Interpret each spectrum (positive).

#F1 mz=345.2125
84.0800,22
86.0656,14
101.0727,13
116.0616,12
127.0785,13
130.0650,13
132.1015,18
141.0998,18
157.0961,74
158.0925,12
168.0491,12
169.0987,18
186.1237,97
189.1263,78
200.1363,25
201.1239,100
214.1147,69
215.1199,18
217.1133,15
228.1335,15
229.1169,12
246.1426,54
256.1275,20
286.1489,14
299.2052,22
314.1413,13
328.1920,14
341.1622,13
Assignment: Main product ions: 201.1239 C9H17N2O3+, 189.1263 C13H17O+, 186.1237 C8H16N3O2+, 157.0961 C7H13N2O2+. Ion formula probably C15H29N4O5+. It comes off at 123 s.
Candidates for C15H28N4O5 [M+H]+, with the chance of each: Val-Asn-Leu, CC(C)CC(NC(=O)C(CC(N)=O)NC(=O)C(N)C(C)C)C(=O)O: 7%; CCC(C)C(NC(=O)CNC(=O)CNC(=O)C(N)C(C)C)C(=O)O (in silico): 4%; CC(C)CC(NC(=O)CNC(=O)CNC(=O)C(N)C(C)C)C(=O)O (in silico): 3%; other: 86%

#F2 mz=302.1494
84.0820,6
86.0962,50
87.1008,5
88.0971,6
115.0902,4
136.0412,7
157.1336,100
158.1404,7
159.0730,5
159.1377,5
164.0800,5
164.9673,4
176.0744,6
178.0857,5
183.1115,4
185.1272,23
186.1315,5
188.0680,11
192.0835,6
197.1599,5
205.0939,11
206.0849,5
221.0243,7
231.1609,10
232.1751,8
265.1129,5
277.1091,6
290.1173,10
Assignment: Ion formula probably C16H20N3O3+. A better scan would help confirm this. It comes off at 112 s.

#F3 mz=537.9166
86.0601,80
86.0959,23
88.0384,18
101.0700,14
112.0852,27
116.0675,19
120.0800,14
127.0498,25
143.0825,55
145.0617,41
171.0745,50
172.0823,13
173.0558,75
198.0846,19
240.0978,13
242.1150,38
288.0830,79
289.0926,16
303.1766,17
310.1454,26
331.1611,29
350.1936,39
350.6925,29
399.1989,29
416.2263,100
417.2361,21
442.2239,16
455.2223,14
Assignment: Fragments with one fitting formula: 88.0384 C3H6NO2+, 86.0959 C5H12N+, 86.0601 C4H8NO+. Often a marker: 86.0959 (leucine or isoleucine immonium); isomers are possible. It comes off at 127 s.

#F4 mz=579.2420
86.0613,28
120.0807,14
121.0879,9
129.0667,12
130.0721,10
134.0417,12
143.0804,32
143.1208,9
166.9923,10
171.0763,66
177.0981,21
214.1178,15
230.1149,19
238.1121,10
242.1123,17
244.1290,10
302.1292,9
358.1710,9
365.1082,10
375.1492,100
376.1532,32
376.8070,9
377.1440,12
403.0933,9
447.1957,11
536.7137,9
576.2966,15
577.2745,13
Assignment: C25H35N6O10+; most likely C25H34N6O10 as [M+H]+. No structure assigned. Likely class: Carboxylic acids and derivatives. A better scan would help confirm this. It comes off at 117 s.
Candidates for C25H34N6O10 [M+H]+, with the chance of each: CC(NC(=O)CNC(=O)C1CC(O)CN1C(=O)C(Cc1ccccc1)NC(=O)CN)C(=O)NC(CC(=O)O)C(=O)O (in silico): 17%; other: 83%

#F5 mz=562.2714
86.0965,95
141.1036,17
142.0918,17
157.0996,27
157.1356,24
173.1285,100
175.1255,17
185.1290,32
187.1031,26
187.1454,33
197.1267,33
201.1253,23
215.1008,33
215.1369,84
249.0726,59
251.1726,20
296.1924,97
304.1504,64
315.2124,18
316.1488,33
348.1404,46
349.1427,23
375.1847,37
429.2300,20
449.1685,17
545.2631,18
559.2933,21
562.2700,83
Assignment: Fragment formulas: 296.1924 C10H26N5O5+, 173.1285 C8H17N2O2+. C23H40N5O11+; most likely C23H39N5O11 as [M+H]+. No structure assigned. Likely class: Carboxylic acids and derivatives. It comes off at 113 s.

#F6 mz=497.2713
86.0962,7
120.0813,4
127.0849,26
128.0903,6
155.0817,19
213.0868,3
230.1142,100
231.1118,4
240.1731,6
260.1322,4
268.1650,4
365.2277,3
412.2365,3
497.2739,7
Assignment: Peaks explained: 230.1142 C9H16N3O4+, 155.0817 C7H11N2O2+, 86.0962 C5H12N+. [M+H]+ of C22H36N6O7; a weak lead is CCC(C)C(NC(=O)C1CCCN1C(=O)CN)C(=O)N1CCCC1C(=O)NC(CC(N)=O)C(=O)O or something close to it. It comes off at 125 s.
Candidates for C22H36N6O7 [M+H]+, with the chance of each: CCC(C)C(NC(=O)C1CCCN1C(=O)CN)C(=O)N1CCCC1C(=O)NC(CC(N)=O)C(=O)O: 30%; CC(C)CC(NC(=O)C1CCCN1C(=O)CN)C(=O)N1CCCC1C(=O)NC(CC(N)=O)C(=O)O (in silico): 10%; other: 60%

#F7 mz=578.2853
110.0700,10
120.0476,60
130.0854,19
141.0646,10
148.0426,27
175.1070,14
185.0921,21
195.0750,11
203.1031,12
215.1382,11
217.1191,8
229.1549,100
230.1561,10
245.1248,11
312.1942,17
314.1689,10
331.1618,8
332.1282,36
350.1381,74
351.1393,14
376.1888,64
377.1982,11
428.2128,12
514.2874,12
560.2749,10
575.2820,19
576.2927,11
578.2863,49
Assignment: Fragments: 376.1888 C16H30N3O5S+, 350.1381 C13H24N3O6S+, 332.1282 C13H22N3O5S+, 229.1549 C11H21N2O3+, 148.0426 C5H10NO2S+, 120.0476 C4H10NOS+. C24H44N5O9S+; most likely C24H43N5O9S as [M+H]+. No structure assigned. It comes off at 130 s.
Candidates for C24H43N5O9S [M+H]+, with the chance of each: CC(C)CC(NC(=O)C1CCCN1C(=O)C(CCS(C)=O)NC(=O)C(NC(=O)C(N)C(C)O)C(C)O)C(=O)O (in silico): 7%; CCC(C)C(NC(=O)C1CCCN1C(=O)C(CCS(C)=O)NC(=O)C(NC(=O)C(N)C(C)O)C(C)O)C(=O)O (in silico): 3%; other: 90%

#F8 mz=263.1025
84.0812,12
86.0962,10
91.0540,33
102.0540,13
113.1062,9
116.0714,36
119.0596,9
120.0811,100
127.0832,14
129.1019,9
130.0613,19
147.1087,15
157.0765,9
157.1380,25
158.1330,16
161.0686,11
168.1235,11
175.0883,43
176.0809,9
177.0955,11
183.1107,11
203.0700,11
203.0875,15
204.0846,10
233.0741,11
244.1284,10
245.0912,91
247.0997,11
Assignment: Peaks explained: 245.0912 C13H13N2O3+, 120.0811 C8H10N+, 116.0714 C5H10NO2+, 102.0540 C4H8NO2+, 91.0540 C7H7+, 84.0812 C5H10N+. C13H15N2O4+; most likely C13H14N2O4 as [M+H]+. No structure assigned. It comes off at 108 s.
Candidates, with the chance of each: O=C(O)CC1NC(=O)C(Cc2ccccc2)NC1=O as [M+H]+: 15%; Asp-Phe, NC(CC(=O)O)C(=O)NC(Cc1ccccc1)C(=O)O as [M+H-H2O]+: 4%; other: 81%

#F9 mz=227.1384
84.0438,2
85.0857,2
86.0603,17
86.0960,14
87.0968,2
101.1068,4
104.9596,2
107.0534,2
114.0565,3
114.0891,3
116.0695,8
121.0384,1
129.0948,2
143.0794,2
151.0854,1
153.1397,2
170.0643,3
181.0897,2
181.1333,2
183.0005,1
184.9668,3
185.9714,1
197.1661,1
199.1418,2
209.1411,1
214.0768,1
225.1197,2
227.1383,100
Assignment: Fragment formulas: 181.1333 C10H17N2O+, 116.0695 C5H10NO2+, 101.1068 C5H13N2+, 86.0960 C5H12N+, 86.0603 C4H8NO+, 84.0438 C4H6NO+. C11H19N2O3+; most likely C11H18N2O3 as [M+H]+. No structure assigned. Likely class: Carboxylic acids and derivatives. It comes off at 109 s.
Candidates for C11H18N2O3 [M+H]+, with the chance of each: cyclo(L-Leu-L-4-Hyp), CC(C)CC1NC(=O)C2CC(O)CN2C1=O: 21%; cyclo(2-Hydroxy-Pro-Leu), CC(C)CC1NC(=O)C2(O)CCCN2C1=O: 4%; other: 75%

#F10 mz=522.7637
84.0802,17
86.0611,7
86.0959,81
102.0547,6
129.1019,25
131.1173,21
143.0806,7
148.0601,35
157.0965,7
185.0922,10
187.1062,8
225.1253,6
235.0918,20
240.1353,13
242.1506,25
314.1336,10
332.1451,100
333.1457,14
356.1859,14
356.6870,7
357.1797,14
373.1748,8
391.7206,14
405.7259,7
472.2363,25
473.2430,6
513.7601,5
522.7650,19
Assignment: Fragments with one fitting formula: 86.0959 C5H12N+, 86.0611 C4H8NO+, 84.0802 C5H10N+. Often a marker: 86.0959 (leucine or isoleucine immonium), 84.0802 (lysine or pipecolate immonium); isomers are possible. It comes off at 129 s.

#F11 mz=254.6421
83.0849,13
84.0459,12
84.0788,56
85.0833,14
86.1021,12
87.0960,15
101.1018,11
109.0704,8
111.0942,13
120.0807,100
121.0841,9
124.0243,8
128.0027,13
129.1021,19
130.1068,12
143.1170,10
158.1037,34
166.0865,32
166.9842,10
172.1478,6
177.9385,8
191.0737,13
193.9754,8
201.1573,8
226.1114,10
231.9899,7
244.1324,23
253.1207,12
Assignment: No confident match or formula. It comes off at 118 s.

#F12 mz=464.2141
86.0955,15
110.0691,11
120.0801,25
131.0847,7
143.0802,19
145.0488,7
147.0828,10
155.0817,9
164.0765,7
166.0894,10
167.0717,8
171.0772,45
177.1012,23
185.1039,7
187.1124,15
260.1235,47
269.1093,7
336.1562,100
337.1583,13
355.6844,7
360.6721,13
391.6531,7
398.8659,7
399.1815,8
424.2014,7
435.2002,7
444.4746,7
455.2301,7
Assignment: Fragment formulas: 336.1562 C16H22N3O5+, 260.1235 C10H18N3O5+, 177.1012 C10H13N2O+, 171.0772 C7H11N2O3+, 120.0801 C8H10N+, 86.0955 C5H12N+. Ion formula probably C21H30N5O7+. It comes off at 122 s.

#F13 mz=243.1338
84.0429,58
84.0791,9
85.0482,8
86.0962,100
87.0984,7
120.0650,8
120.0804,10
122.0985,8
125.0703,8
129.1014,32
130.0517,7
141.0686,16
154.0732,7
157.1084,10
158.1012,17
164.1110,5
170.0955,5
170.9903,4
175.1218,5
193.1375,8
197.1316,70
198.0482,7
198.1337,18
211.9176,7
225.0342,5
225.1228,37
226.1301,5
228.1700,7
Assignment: C11H19N2O4+; most likely C11H18N2O4 as [M+H]+. No structure assigned. A better scan would help confirm this. It comes off at 118 s.
Candidates for C11H18N2O4 [M+H]+, with the chance of each: Pyroglutamylleucine, CC(C)CC(NC(=O)C1CCC(=O)N1)C(=O)O: 17%; PyroglutamylIsoleucine, CCC(C)C(NC(=O)C1CCC(=O)N1)C(=O)O: 6%; 2-[(5-oxopyrrolidine-2-carbonyl)amino]hexanoic acid, CCCCC(NC(=O)C1CCC(=O)N1)C(=O)O: 4%; other: 73%

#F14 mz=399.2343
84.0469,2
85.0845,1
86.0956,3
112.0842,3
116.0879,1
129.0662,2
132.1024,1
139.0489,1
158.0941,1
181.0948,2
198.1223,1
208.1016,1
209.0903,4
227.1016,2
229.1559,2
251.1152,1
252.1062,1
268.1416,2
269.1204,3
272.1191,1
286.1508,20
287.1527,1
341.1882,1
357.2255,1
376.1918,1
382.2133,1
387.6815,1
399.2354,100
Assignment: C17H31N6O5+; most likely C17H30N6O5 as [M+H]+. No structure assigned. A better scan would help confirm this. It comes off at 117 s.

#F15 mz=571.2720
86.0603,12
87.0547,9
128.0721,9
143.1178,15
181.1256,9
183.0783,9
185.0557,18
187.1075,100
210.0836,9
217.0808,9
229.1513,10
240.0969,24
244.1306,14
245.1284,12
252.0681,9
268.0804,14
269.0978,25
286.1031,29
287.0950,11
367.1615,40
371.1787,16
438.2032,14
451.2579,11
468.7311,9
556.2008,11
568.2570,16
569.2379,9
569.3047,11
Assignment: C24H39N6O10+; most likely C24H38N6O10 as [M+H]+. No structure assigned. A better scan would help confirm this. It comes off at 113 s.

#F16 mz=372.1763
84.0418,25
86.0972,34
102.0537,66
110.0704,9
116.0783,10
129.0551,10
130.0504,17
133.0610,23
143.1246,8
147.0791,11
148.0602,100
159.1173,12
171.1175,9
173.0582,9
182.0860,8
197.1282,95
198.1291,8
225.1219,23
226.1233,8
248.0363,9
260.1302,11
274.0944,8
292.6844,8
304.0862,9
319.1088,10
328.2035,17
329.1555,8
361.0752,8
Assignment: Assigned ions: 197.1282 C10H17N2O2+, 148.0602 C5H10NO4+, 102.0537 C4H8NO2+, 86.0972 C5H12N+. C16H26N3O7+; most likely C16H25N3O7 as [M+H]+. No structure assigned. It comes off at 123 s.

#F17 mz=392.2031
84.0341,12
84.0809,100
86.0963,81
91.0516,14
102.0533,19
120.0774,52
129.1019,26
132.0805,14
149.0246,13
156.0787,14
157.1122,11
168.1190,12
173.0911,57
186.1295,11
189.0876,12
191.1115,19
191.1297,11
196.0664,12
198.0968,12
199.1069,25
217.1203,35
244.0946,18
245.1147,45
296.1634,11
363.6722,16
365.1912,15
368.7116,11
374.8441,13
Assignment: Mass differences fit HCN to 365.1912. Fragments with one fitting formula: 132.0805 C9H10N+, 86.0963 C5H12N+, 84.0809 C5H10N+. Often a marker: 86.0963 (leucine or isoleucine immonium), 84.0809 (lysine or pipecolate immonium); isomers are possible. It comes off at 129 s.

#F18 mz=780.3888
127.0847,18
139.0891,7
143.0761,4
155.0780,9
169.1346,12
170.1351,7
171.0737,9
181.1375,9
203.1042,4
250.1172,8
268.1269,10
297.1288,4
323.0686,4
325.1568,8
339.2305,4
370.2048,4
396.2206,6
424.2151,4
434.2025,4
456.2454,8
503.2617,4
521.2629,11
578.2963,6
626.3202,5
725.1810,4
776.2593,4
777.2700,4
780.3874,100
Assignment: C34H54N9O12+; most likely C34H53N9O12 as [M+H]+. No structure assigned. Likely class: Polypeptides. A better scan would help confirm this. It comes off at 124 s.

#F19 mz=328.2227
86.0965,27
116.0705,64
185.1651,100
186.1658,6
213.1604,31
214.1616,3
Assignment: Fragment formulas: 213.1604 C11H21N2O2+, 185.1651 C10H21N2O+, 116.0705 C5H10NO2+, 86.0965 C5H12N+. [M+H]+ of C16H29N3O4; a weak lead is Ile-Val-Pro, CCC(C)C(N)C(=O)NC(C(=O)N1CCCC1C(=O)O)C(C)C or something close to it. Likely class: Carboxylic acids and derivatives. It comes off at 118 s.
Candidates for C16H29N3O4 [M+H]+, with the chance of each: Val-Leu-Pro, CC(C)CC(NC(=O)C(N)C(C)C)C(=O)N1CCCC1C(=O)O: 29%; Val-Ile-Pro, CCC(C)C(NC(=O)C(N)C(C)C)C(=O)N1CCCC1C(=O)O: 14%; Ile-Val-Pro, CCC(C)C(N)C(=O)NC(C(=O)N1CCCC1C(=O)O)C(C)C: 6%; Leu-Val-Pro, CC(C)CC(N)C(=O)NC(C(=O)N1CCCC1C(=O)O)C(C)C: 5%; other: 46%

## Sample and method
Organism listed for the study: Homo sapiens
MS platform: maXis
Preparation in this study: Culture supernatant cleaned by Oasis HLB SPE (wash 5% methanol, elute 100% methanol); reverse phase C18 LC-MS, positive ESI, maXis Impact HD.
Sample metadata: method: C18 reverse phase, positive ESI, maXis Impact HD; material: culture supernatant; extract: SPE, 100% methanol elution; strain: Staphylococcus epidermidis NIHLM031; setting: aerobic; medium: brain heart infusion broth
Dataset: HMP cultures full set
Repository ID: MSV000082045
